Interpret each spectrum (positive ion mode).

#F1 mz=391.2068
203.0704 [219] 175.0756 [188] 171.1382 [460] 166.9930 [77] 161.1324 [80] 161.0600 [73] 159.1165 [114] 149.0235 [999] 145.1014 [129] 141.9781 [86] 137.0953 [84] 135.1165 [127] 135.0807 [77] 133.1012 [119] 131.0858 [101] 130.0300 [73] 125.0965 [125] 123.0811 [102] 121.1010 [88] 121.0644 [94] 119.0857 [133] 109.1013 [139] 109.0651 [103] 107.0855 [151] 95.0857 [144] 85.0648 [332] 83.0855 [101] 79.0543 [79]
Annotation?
Ion formula probably C29H27O+. May be an in-source fragment. (p = 0.63). Retention 5.8 min.

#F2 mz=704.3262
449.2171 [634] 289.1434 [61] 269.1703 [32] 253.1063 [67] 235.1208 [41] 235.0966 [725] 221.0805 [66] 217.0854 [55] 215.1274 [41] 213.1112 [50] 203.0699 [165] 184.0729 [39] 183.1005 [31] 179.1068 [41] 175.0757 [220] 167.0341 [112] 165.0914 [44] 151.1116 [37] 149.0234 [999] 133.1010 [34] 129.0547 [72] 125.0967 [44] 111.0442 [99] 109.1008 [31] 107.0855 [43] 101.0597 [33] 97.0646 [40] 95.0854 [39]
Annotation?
By mass alone: 129.0547 C6H9O3+, 111.0442 C6H7O2+. Retention 5.9 min.

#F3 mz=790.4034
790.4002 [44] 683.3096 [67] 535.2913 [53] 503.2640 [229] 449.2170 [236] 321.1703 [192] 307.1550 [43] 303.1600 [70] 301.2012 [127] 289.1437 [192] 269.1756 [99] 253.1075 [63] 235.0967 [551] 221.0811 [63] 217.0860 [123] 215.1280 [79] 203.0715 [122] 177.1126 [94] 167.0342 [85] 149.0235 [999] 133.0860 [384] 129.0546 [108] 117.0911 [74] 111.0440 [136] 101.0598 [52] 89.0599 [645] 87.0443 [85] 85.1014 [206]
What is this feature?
By mass alone: 133.0860 C6H13O3+, 129.0546 C6H9O3+, 117.0911 C6H13O2+, 111.0440 C6H7O2+, 101.0598 C5H9O2+, 89.0599 C4H9O2+, 87.0443 C4H7O2+, 85.1014 C6H13+. Commonly read as 133.0860 (polyethylene glycol unit), 89.0599 (polyethylene glycol unit), though other structures fit. Retention 6.4 min.

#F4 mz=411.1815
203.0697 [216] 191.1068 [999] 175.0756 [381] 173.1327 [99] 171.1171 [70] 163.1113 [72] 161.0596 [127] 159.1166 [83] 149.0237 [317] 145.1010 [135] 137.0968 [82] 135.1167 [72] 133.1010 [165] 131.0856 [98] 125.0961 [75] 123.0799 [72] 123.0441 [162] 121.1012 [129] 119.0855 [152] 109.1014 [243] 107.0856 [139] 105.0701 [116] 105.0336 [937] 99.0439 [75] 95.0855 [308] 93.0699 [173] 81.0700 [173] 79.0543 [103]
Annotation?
By mass alone: 133.1010 C10H13+, 123.0441 C7H7O2+, 119.0855 C9H11+, 109.1014 C8H13+, 107.0856 C8H11+, 95.0855 C7H11+, 93.0699 C7H9+, 81.0700 C6H9+. Tentative formulas, best first: C25H23N4O2+, score 0.44; C24H27O6+, score 0.28. Retention 5.7 min.

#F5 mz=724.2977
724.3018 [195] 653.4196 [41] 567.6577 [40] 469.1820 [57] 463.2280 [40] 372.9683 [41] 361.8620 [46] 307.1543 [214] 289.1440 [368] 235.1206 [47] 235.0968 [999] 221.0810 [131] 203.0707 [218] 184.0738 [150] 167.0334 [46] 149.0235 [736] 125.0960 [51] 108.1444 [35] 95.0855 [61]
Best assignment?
By mass alone: 95.0855 C7H11+. Retention 6.1 min.

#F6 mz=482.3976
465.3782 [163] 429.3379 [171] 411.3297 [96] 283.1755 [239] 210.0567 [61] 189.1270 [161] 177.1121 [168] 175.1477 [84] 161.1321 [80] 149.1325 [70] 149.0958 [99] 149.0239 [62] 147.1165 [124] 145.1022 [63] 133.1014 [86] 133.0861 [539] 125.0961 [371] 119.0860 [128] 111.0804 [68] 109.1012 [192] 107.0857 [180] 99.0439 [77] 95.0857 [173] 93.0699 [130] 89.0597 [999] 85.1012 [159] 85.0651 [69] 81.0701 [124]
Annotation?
By mass alone: 133.0861 C6H13O3+, 119.0860 C9H11+, 109.1012 C8H13+, 107.0857 C8H11+, 95.0857 C7H11+, 93.0699 C7H9+, 89.0597 C4H9O2+, 85.1012 C6H13+. Commonly read as 133.0861 (polyethylene glycol unit), 89.0597 (polyethylene glycol unit), though other structures fit. Retention 6.8 min.

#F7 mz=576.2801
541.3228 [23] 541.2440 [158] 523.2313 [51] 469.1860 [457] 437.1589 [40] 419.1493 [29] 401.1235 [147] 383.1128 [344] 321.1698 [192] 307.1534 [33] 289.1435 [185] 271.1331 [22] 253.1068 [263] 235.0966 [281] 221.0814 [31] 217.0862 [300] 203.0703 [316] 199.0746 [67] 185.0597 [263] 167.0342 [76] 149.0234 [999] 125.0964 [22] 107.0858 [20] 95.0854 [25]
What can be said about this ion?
Precursor loses H2O + NH3 to 541.2440. Ion formula probably C30H42NO10+. A better scan would help confirm this. (p = 0.73). Retention 5.8 min.

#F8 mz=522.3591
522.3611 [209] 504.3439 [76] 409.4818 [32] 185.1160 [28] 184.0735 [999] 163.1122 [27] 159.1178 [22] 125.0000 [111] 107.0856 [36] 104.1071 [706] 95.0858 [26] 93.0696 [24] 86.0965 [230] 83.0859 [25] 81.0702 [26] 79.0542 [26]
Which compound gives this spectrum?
By mass alone: 104.1071 C5H14NO+, 86.0965 C5H12N+. Commonly read as 104.1071 (choline), though other structures fit. Retention 5.9 min.

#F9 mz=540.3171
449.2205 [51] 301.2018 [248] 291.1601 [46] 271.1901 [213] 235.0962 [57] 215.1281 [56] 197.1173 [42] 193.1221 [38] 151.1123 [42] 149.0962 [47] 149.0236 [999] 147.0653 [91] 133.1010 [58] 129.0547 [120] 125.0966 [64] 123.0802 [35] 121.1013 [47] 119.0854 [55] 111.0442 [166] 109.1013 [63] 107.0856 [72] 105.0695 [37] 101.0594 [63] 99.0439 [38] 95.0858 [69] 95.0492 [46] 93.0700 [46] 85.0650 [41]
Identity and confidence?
Likely formula C28H42O9 ([M+NH4]+, ion C28H46NO9+). (p = 0.73). Retention 6.3 min.

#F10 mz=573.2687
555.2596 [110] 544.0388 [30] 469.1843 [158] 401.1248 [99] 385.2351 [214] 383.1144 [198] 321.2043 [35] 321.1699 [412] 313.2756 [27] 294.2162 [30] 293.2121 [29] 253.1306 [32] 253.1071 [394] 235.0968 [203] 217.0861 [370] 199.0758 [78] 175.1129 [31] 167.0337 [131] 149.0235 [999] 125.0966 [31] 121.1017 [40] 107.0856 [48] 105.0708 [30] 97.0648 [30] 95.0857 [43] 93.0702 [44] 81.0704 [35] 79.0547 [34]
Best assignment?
Main product ions: 321.1699 C18H25O5+, 253.1071 C13H17O5+, 149.0235 C8H5O3+. Ion formula probably C31H41O10+. (p = 0.85). Retention 6.0 min.

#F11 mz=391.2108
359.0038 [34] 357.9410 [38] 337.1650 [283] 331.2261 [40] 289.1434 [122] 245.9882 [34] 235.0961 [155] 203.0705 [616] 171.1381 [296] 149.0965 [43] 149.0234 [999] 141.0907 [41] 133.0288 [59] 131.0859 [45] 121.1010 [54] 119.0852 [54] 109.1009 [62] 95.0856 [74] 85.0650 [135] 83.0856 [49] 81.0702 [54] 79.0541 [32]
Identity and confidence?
Assigned ions: 337.1650 C18H25O6+, 235.0961 C13H15O4+, 203.0705 C12H11O3+, 171.1381 C10H19O2+, 149.0234 C8H5O3+, 85.0650 C5H9O+. Ion formula probably C22H31O6+. (p = 0.59). Retention 6.0 min.

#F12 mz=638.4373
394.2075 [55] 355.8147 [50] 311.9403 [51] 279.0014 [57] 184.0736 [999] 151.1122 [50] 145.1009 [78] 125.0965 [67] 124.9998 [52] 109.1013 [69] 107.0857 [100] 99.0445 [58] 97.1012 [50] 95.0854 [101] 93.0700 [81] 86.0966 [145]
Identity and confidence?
The ion is C32H65NO9P+. A better scan would help confirm this. (p = 0.91). Retention 6.3 min.

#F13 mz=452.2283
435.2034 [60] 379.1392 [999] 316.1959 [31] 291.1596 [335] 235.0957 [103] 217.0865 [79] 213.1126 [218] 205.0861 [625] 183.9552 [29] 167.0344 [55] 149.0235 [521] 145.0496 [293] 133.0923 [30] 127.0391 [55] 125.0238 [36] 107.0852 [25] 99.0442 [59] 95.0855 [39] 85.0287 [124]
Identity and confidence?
Fragments: 379.1392 C19H23O8+, 291.1596 C17H23O4+, 213.1126 C11H17O4+, 205.0861 C12H13O3+, 149.0235 C8H5O3+, 145.0496 C6H9O4+. Ion formula probably C23H34NO8+. (p = 0.78). Retention 6.0 min.

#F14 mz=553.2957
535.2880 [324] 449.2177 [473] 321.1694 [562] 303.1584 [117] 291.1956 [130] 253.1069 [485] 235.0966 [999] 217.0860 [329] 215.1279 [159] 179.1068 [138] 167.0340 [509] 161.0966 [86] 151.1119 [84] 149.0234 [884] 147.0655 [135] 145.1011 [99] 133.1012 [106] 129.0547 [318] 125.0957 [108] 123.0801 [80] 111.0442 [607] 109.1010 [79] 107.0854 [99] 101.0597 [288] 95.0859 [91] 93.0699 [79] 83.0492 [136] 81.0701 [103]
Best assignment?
Tentative formulas, best first: C36H41O5+, score 0.87. Under C36H41O5+: peaks explained: 235.0966 C13H15O4+, 149.0234 C8H5O3+, 111.0442 C6H7O2+. Retention 5.7 min.

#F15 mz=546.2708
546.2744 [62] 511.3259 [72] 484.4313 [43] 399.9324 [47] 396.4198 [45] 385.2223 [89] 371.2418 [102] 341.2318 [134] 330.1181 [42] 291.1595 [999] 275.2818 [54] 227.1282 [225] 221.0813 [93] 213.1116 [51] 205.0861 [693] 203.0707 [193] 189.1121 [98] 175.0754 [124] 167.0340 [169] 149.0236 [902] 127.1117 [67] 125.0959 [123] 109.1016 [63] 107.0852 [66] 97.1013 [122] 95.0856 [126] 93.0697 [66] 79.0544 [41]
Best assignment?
Likely formula C29H36O9 ([M+NH4]+, ion C29H40NO9+). A better scan would help confirm this. (p = 0.79). Retention 6.5 min.

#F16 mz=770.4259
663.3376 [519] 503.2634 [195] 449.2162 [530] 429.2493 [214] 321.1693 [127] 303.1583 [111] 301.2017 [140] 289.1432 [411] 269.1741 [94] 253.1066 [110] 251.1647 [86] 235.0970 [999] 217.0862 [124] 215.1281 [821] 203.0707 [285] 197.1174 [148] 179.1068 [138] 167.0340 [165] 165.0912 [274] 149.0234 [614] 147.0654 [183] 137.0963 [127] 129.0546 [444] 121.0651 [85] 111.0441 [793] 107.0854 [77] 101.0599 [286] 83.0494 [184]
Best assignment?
By mass alone: 165.0912 C10H13O2+, 147.0654 C6H11O4+, 137.0963 C9H13O+, 129.0546 C6H9O3+, 121.0651 C8H9O+, 111.0441 C6H7O2+, 101.0599 C5H9O2+, 83.0494 C5H7O+. Retention 6.3 min.

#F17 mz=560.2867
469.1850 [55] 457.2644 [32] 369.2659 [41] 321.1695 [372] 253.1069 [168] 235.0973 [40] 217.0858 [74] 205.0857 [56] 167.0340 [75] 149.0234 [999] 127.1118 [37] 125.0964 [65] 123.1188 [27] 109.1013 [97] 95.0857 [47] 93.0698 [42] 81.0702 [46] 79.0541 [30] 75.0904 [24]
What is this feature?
Tentative formulas, best first: C30H42NO9+, score 0.52. Under C30H42NO9+: peaks explained: 321.1695 C18H25O5+, 149.0234 C8H5O3+. Retention 6.6 min.

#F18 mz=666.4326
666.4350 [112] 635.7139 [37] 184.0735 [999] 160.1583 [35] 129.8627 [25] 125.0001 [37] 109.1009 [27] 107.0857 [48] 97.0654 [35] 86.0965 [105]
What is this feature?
Fragments: 184.0735 C5H15NO4P+, 107.0857 C8H11+, 86.0965 C5H12N+. A weak lead: PC 25:1;O2, C33H64NO10P, [M+H]+. (p = 0.68). Retention 6.4 min.

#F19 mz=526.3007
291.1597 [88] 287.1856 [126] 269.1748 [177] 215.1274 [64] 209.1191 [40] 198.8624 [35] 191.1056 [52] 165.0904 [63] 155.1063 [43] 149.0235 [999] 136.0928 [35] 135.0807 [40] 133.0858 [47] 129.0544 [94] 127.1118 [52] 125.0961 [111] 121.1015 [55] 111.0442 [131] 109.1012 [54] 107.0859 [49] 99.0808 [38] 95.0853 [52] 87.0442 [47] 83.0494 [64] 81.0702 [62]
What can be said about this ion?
Tentative formulas, best first: C27H44NO9+, score 0.72. Under C27H44NO9+: assigned ions: 291.1597 C17H23O4+, 287.1856 C15H27O5+, 269.1748 C15H25O4+, 149.0235 C8H5O3+, 129.0544 C6H9O3+, 111.0442 C6H7O2+. Retention 6.1 min.

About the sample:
Organism listed for the study: Homo sapiens
Instrument: Q Exactive
Setting: house
Material: surface swab
Extract: ethanol
Dataset: Homechem LCMS data
